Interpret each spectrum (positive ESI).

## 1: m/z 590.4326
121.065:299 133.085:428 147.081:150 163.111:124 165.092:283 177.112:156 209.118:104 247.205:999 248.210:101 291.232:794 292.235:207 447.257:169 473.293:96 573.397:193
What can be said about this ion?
Tentatively CCCCCCCCCc1ccc(OCCOCCOCCOCCOCCOCCOCCOCCO)cc1 or a related isomer (C31H56O9, [M+NH4]+). (p = 0.52). Observed at 11.5 min.
Assigned peaks: 573.397 C31H57O9+ (NH3 lost) | 447.257 C22H39O9+ (C9H21N lost) | 291.232 C19H31O2+ | 247.205 C17H27O+ | 209.118 C12H17O3+ | 165.092 C10H13O2+ | 163.111 C11H15O+ | 147.081 C10H11O+ | 121.065 C8H9O+
Structure candidates for C31H56O9 [M+NH4]+, most likely first: CCCCCCC(C)(C)c1ccc(OCCOCCOCCOCCOCCOCCOCCOCCO)cc1, p=0.19 | CCCCCCCCCc1ccc(OCCOCCOCCOCCOCCOCCOCCOCCO)cc1, p=0.19 | none of these, p=0.62

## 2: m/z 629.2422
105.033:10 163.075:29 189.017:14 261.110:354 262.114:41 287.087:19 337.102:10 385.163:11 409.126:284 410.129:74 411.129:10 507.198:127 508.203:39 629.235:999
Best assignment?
Tentative composition C34H38NaO10+. (p = 0.65). Observed at 11.6 min.

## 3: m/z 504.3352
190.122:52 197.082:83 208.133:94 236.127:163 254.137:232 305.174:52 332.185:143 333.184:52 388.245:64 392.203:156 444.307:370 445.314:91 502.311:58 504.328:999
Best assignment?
Tentative composition C27H47NNaO6+. This scan alone may not settle the call. (p = 0.67). Observed at 12.0 min.
Assigned peaks: 504.328 precursor | 444.307 C25H43NNaO4+ (C2H4O2 lost) | 392.203 C19H31NNaO6+ (C8H16 lost) | 388.245 C21H35NNaO4+ (C6H12O2 lost) | 332.185 C17H27NNaO4+ (C10H20O2 lost) | 197.082 C10H13O4+

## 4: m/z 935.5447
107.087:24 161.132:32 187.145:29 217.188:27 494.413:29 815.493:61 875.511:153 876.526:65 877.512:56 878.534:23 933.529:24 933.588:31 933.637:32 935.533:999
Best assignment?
Low-mass fragments fit 107.087 C8H11+. Observed at 12.2 min.

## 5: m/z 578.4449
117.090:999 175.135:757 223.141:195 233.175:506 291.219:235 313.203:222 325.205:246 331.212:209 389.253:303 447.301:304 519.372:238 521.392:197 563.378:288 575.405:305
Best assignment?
Neutral losses: C3H9N to 519.372. Formula candidates: C34H60NO6+ (69% of fragment height). Observed at 12.2 min.

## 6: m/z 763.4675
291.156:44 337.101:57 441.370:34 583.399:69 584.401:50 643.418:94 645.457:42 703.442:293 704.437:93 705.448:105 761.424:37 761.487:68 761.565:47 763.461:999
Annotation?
Neutral losses: C2H4O2 to 703.442, C6H12O6 to 583.399. Observed at 12.3 min.

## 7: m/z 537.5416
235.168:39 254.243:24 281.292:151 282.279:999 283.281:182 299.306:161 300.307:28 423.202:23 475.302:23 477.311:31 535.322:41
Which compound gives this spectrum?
Tentatively N-[2-(hexadecanoylamino)ethyl]hexadecanamide, CCCCCCCCCCCCCCCC(=O)NCCNC(=O)CCCCCCCCCCCCCCC or a related isomer (C34H68N2O2, [M+H]+). (p = 0.67). Observed at 12.3 min.
Assigned peaks: 299.306 C18H39N2O+ | 282.279 C18H36NO+ | 281.292 C18H37N2+
Structure candidates for C34H68N2O2 [M+H]+, most likely first: N-[2-(hexadecanoylamino)ethyl]hexadecanamide, CCCCCCCCCCCCCCCC(=O)NCCNC(=O)CCCCCCCCCCCCCCC, p=0.67 | none of these, p=0.33

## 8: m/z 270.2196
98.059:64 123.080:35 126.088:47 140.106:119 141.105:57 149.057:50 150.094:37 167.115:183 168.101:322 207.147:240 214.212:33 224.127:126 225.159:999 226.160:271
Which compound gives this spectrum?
Ion C14H28N3O2+, likely [M+H]+ of C14H27N3O2; structure open. (p = 0.86). Observed at 12.4 min.
Assigned peaks: 225.159 C12H21N2O2+ (C2H7N lost) | 207.147 C12H19N2O+ (C2H9NO lost) | 168.101 C9H14NO2+ (C5H14N2 lost) | 140.106 C8H14NO+ (C6H14N2O lost) | 98.059 C5H8NO+ (C9H20N2O lost)

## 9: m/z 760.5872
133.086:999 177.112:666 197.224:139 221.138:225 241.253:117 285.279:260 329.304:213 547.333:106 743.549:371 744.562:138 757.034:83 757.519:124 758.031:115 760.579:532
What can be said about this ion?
Tentatively CCCCCCCCCCCCCCOCCOCCOCCOCCOCCOCCOCCOCCOCCOCCOCCOCCO or a related isomer (C38H78O13, [M+NH4]+). Class: Organooxygen compounds. (p = 0.51). Observed at 12.5 min.
Assigned peaks: 760.579 precursor | 743.549 C38H79O13+ (NH3 lost) | 547.333 C24H51O13+ | 329.304 C20H41O3+ | 285.279 C18H37O2+ | 241.253 C16H33O+ | 221.138 C10H21O5+ | 197.224 C14H29+ | 177.112 C8H17O4+ | 133.086 C6H13O3+
Structure candidates for C38H78O13 [M+NH4]+, most likely first: CCCCCCCCCCCCCCOCCOCCOCCOCCOCCOCCOCCOCCOCCOCCOCCOCCO, p=0.38 | none of these, p=0.62

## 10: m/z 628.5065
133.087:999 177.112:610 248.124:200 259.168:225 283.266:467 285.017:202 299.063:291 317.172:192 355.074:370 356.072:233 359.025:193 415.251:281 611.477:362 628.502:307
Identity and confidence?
Ion C32H70NO10+, likely [M+NH4]+ of C32H66O10; structure open. This scan alone may not settle the call. (p = 0.74). Observed at 12.5 min.
Assigned peaks: 628.502 precursor | 611.477 C32H67O10+ (NH3 lost) | 415.251 C18H39O10+ | 283.266 C18H35O2+ | 259.168 C17H23O2+ | 177.112 C8H17O4+ | 133.087 C6H13O3+
Structure candidates for C32H66O10 [M+NH4]+, most likely first: CCCCCCCCCCCCCCOCCOCCOCCOCCOCCOCCOCCOCCOCCO, p=0.35 | none of these, p=0.65

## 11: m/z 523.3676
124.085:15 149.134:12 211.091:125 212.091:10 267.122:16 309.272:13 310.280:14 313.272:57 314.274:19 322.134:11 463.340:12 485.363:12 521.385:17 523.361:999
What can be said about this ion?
Tentative composition C28H52NaO7+. Another ion of the same compound would help confirm this. Observed at 12.7 min.

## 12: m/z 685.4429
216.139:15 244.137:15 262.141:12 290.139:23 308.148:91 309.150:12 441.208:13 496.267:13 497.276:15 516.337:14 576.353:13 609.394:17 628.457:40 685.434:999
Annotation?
[M+Na]+ of C42H63O4P; best candidate, uncertain: Tris(2,4-di-tert-butylphenyl)phosphate, CC(C)(C)c1ccc(OP(=O)(Oc2ccc(C(C)(C)C)cc2C(C)(C)C)Oc2ccc(C(C)(C)C)cc2C(C)(C)C)c(C(C)(C)C)c1. Another ion of the same compound would help confirm this. (p = 0.69). Observed at 13.1 min.

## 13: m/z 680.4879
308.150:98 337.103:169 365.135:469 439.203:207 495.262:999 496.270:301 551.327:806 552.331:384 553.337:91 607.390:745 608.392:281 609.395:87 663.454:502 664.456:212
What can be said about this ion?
Tentative composition C42H67NO4P+. (p = 0.86). Observed at 13.1 min.
Assigned peaks: 663.454 C42H64O4P+ (NH3 lost) | 607.390 C38H56O4P+ (C4H11N lost) | 551.327 C34H48O4P+ (C8H19N lost) | 495.262 C30H40O4P+ (C12H27N lost) | 439.203 C26H32O4P+

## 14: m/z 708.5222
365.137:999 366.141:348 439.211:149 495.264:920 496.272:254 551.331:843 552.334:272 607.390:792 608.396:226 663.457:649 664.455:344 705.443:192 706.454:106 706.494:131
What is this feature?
Formula candidates: C44H70NO6+ (76% of fragment height); C37H75NO9P+ (82% of fragment height). Observed at 13.1 min.

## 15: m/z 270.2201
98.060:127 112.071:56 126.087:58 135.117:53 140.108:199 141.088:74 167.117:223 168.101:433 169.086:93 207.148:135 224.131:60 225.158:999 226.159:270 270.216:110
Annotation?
Ion C14H28N3O2+, likely [M+H]+ of C14H27N3O2; structure open. (p = 0.86). Observed at 13.8 min.
Assigned peaks: 270.216 precursor | 225.158 C12H21N2O2+ (C2H7N lost) | 207.148 C12H19N2O+ (C2H9NO lost) | 168.101 C9H14NO2+ (C5H14N2 lost) | 167.117 C9H15N2O+ (C5H13NO lost) | 140.108 C8H14NO+ (C6H14N2O lost) | 135.117 C10H15+ (C4H13N3O2 lost) | 98.060 C5H8NO+ (C9H20N2O lost)

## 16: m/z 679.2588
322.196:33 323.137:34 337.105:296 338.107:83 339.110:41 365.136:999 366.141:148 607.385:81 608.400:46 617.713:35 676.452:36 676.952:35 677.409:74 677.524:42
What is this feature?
Formula candidates: C33H43O15+ (59% of fragment height). Observed at 14.0 min.

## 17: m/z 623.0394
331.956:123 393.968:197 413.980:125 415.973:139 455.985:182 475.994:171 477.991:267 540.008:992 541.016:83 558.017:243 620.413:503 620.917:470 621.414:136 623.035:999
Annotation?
Reads as inorganic or metal-containing ion. (p = 0.80). Observed at 14.4 min.

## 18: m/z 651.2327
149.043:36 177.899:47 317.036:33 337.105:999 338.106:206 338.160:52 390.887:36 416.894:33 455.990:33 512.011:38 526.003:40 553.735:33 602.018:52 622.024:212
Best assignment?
Formula candidates: C31H39O15+ (48% of fragment height). Observed at 16.8 min.

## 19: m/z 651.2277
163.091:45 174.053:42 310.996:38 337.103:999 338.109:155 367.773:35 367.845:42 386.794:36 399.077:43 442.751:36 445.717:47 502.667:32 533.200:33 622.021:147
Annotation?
Tentative composition C36H36NaO10+. This scan alone may not settle the call. (p = 0.63). Observed at 17.3 min.

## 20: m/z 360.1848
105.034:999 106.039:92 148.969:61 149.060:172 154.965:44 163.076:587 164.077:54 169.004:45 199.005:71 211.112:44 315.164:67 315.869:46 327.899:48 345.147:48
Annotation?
Tentative composition C20H26NO5+. (p = 0.63). Observed at 17.8 min.
Assigned peaks: 211.112 C15H15O+ (C5H11NO4 lost) | 163.076 C10H11O2+ (C10H15NO3 lost) | 149.060 C9H9O2+ | 105.034 C7H5O+
Structure candidates for C20H22O5 [M+NH4]+, most likely first: Di(propylene glycol) dibenzoate, CC(COCC(C)OC(=O)c1ccccc1)OC(=O)c1ccccc1, p=0.29 | 2-(2-benzoyloxypropoxy)propyl benzoate, CC(COC(=O)c1ccccc1)OCC(C)OC(=O)c1ccccc1, p=0.19 | 2-(1-benzoyloxypropan-2-yloxy)propyl benzoate, CC(COC(=O)c1ccccc1)OC(C)COC(=O)c1ccccc1, p=0.06 | 3-(3-benzoyloxypropoxy)propyl benzoate, O=C(OCCCOCCCOC(=O)c1ccccc1)c1ccccc1, p=0.04 | none of these, p=0.42

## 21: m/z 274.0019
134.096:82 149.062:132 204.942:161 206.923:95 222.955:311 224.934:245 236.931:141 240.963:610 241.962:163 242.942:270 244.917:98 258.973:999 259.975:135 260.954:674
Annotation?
Reads as inorganic or metal-containing ion. (p = 0.80). Observed at 18.0 min.

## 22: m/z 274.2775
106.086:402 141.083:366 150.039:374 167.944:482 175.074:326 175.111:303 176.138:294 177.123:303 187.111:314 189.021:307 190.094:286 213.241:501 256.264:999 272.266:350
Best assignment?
Tentative composition C16H36NO2+. This scan alone may not settle the call. Observed at 18.3 min.

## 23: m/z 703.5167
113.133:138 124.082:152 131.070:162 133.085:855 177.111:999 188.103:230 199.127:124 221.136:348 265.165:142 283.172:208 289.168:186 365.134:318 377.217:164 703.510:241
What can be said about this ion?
Low-mass fragments fit 113.133 C8H17+. Observed at 18.9 min.

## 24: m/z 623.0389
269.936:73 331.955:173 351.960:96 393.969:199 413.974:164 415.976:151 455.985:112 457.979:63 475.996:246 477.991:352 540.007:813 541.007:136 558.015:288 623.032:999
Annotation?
Reads as inorganic or metal-containing ion. This scan alone may not settle the call. (p = 0.61). Observed at 19.9 min.

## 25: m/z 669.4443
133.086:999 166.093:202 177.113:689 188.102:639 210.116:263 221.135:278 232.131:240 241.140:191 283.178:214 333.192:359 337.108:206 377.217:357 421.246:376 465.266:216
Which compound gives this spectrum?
Tentative composition C35H67NaO8P+. Another ion of the same compound would help confirm this. (p = 0.54). Observed at 20.0 min.
Assigned peaks: 465.266 C22H42O8P+ | 421.246 C22H39NaO4P+ | 241.140 C11H22NaO4+ | 221.135 C17H17+

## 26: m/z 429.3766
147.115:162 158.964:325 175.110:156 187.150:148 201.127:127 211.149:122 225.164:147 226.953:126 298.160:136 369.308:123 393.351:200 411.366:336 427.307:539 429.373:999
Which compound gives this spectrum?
Tentative composition C29H49O2+. This scan alone may not settle the call. Observed at 20.1 min.

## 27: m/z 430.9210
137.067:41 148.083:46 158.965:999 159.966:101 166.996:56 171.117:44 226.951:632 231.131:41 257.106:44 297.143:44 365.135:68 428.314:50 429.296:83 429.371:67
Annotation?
Reads as inorganic or metal-containing ion. This scan alone may not settle the call. (p = 0.59). Observed at 20.2 min.

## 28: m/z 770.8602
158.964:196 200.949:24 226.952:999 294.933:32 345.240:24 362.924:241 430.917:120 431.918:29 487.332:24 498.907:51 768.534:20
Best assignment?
Reads as salt cluster ion (C11H7O18F6Na10+). This scan alone may not settle the call. (p = 0.79). Observed at 20.3 min.

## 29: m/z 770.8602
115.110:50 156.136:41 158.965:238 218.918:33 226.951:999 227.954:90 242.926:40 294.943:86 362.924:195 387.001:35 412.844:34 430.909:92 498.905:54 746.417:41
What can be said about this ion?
Reads as salt cluster ion (C11H7O18F6Na10+). (p = 0.90). Observed at 20.4 min.

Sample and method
Study organism: Colostethus panamansis
Mass spectrometer: maXis
This injection: medium: R2A broth; extract: ethyl acetate; setting: ventral skin
Project: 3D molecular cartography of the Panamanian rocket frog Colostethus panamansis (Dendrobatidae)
